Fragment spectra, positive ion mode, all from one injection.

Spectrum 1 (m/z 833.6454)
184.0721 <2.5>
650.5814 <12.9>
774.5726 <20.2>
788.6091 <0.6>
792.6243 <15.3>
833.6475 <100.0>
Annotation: Likely the lipid SM 42:3;O2 (C47H91N2O6P, [M+Na]+). This scan alone may not settle the call. (p = 0.87). Elutes at 446 s.
Peak formulas, by exact mass: 774.5726: C44H82NNaO6P+; 833.6475: precursor

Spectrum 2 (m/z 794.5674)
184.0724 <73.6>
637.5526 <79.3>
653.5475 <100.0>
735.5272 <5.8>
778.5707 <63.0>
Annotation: Ion formula probably C45H81NO8P+. Class: Glycerophospholipids. (p = 0.89). Elutes at 440 s.
Peak formulas, by exact mass: 184.0724: C5H15NO4P+; 653.5475: C43H73O4+; 735.5272: C43H76O7P+

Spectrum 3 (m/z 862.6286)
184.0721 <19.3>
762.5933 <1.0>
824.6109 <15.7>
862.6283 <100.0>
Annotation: Likely the lipid PC 42:6 (C50H88NO8P, [M+H]+). (p = 0.81). Elutes at 439 s.
Peak formulas, by exact mass: 184.0721: C5H15NO4P+; 762.5933: C49H81NO3P+; 824.6109: C47H87NO8P+; 862.6283: precursor

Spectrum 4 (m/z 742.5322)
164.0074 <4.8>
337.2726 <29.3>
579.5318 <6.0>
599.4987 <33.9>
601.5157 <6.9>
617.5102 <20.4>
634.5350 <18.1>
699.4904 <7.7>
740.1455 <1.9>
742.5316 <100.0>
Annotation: C39H78NNaO8P+; most likely C39H78NO8P as [M+Na]+. No structure assigned. (p = 0.77). Elutes at 442 s.
Peak formulas, by exact mass: 164.0074: C2H8NNaO4P+; 601.5157: C37H70NaO4+; 617.5102: C37H70NaO5+; 699.4904: C37H73NaO8P+; 742.5316: precursor

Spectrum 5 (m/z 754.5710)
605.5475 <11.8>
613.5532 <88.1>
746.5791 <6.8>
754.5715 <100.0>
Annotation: Ion formula probably C43H81NO7P+. (p = 0.65). Elutes at 449 s.
Peak formulas, by exact mass: 605.5475: C39H73O4+; 613.5532: C41H73O3+; 754.5715: precursor

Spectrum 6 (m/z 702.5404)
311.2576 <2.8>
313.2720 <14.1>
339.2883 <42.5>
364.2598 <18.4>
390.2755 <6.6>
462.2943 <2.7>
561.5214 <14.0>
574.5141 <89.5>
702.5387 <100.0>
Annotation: Composition C39H77NO7P+; not identified further. Elutes at 433 s.

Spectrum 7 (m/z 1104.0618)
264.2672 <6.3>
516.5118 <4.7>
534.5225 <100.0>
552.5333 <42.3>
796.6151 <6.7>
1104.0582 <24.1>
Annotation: Ion formula probably C70H139N2O6+. Some main peaks are unassigned, so the spectrum may be mixed. Elutes at 434 s.

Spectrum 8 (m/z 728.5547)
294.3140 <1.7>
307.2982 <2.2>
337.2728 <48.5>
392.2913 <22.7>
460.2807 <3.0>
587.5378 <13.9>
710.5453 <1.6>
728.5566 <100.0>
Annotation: Tentatively the lipid PE O-36:3 (C41H78NO7P, [M+H]+). (p = 0.52). Elutes at 445 s.
Peak formulas, by exact mass: 307.2982: C21H39O+; 337.2728: C21H37O3+; 460.2807: C23H43NO6P+; 587.5378: C39H71O3+; 728.5566: precursor

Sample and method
Species: Mus musculus
Material: plasma
Treatment: maternal control diet plus BPA
Time: 10 months
Project: Metabolomics Workbench ST000670 - GNPS - Exposure to high fat diets and bisphenol
Accession: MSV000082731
